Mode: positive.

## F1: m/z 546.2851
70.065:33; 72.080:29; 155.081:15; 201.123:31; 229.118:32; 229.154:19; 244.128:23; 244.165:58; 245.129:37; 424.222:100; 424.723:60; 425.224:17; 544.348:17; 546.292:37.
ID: Low-mass fragments fit 155.081 C7H11N2O2+, 72.080 C4H10N+, 70.065 C4H8N+. Possible markers: 70.065 (proline immonium). It comes off at 277 s.

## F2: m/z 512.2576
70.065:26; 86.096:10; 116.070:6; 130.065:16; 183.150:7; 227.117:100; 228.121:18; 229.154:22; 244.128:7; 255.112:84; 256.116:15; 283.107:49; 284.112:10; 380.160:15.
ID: Ion C27H35N4O6+, likely [M+H]+ of C27H34N4O6; structure open. What was isolated is the M+1 isotope of that ion. It comes off at 418 s.

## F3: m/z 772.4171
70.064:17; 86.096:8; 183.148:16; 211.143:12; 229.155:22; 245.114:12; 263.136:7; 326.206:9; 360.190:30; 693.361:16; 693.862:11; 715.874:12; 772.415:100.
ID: Low-mass fragments fit 86.096 C5H12N+, 70.064 C4H8N+. Possible markers: 86.096 (leucine or isoleucine immonium), 70.064 (proline immonium). It comes off at 441 s.

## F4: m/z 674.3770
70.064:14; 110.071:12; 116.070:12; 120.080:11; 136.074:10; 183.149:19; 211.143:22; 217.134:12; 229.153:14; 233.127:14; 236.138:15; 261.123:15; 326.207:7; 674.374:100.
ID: Low-mass fragments fit 120.080 C8H10N+, 116.070 C5H10NO2+, 110.071 C5H8N3+, 70.064 C4H8N+. Possible markers: 120.080 (phenylalanine immonium), 110.071 (histidine immonium), 70.064 (proline immonium). It comes off at 451 s.

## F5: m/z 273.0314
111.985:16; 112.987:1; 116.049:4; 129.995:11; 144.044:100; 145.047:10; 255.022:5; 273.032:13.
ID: [M+H]+ of C13H8N2O3S, probably Indolokine A5, O=C(O)c1csc(C(=O)c2c[nH]c3ccccc23)n1. Likely class: Indoles and derivatives. It comes off at 452 s.
Peaks: 273.032 C13H9N2O3S+ (precursor); 255.022 C13H7N2O2S+ loss of H2O; 144.044 C9H6NO+ (*C(=O)c1c[nH]c2ccccc12); 129.995 C4H4NO2S+ (*c1nc(C(=O)O)cs1); 116.049 C8H6N+ (*c1c[nH]c2ccccc12); 111.985 C4H2NOS+
Possible structures for C13H8N2O3S [M+H]+ (probability): Indolokine A5, O=C(O)c1csc(C(=O)c2c[nH]c3ccccc23)n1: 0.74; 1H-indole-3-carbonyl 1,3-thiazole-4-carboxylate, O=C(OC(=O)c1c[nH]c2ccccc12)c1cscn1: 0.03; not listed: 0.23

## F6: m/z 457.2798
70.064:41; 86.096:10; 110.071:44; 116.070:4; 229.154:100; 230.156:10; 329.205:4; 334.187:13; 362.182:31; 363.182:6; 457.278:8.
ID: Low-mass fragments fit 110.071 C5H8N3+, 86.096 C5H12N+, 70.064 C4H8N+. Possible markers: 110.071 (histidine immonium), 70.064 (proline immonium). Tentative formulas, best first: C25H37N4O4+ (76% of fragment height). It comes off at 465 s.

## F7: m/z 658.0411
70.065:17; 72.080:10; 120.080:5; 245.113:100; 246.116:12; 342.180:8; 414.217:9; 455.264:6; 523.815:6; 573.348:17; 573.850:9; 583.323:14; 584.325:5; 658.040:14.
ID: Low-mass fragments fit 120.080 C8H10N+, 72.080 C4H10N+, 70.065 C4H8N+. Possible markers: 70.065 (proline immonium). It comes off at 466 s.

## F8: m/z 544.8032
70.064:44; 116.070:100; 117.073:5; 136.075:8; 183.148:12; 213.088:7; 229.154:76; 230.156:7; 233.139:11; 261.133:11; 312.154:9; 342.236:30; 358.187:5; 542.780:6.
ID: Low-mass fragments fit 136.075 C8H10NO+, 116.070 C5H10NO2+, 70.064 C4H8N+. Possible markers: 70.064 (proline immonium). It comes off at 496 s.

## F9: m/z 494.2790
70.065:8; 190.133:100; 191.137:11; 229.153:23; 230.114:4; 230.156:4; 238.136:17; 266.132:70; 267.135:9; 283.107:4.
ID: Low-mass fragments fit 70.065 C4H8N+. It comes off at 529 s.

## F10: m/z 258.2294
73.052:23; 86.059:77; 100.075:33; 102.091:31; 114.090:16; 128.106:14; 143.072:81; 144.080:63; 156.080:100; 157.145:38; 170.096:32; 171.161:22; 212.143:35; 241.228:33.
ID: Unknown. It comes off at 646 s.

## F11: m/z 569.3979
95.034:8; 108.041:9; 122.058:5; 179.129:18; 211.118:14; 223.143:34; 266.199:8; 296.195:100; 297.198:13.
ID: Tentative composition C26H54N6NaO6+. It comes off at 1050 s.
Peaks: 223.143 C12H19N2O2+; 179.129 C9H15N4+; 122.058 C5H9NNaO+; 108.041 C4H7NNaO+; 95.034 C2H7O4+

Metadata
Species: Burkholderia
Mass spectrometer: impact
Preparation in this study: Cultures grown in LB for 24 or 48 h, extracted with ethyl acetate or solid-phase extraction, resuspended in solvent; LC-MS/MS on a Bruker impact QTOF.
Extract: solid-phase extraction
Time: 24 h
Medium: LB
Strain: Burkholderia cenocepacia K56-2
Data set: Burkholderia trimethoprim LB
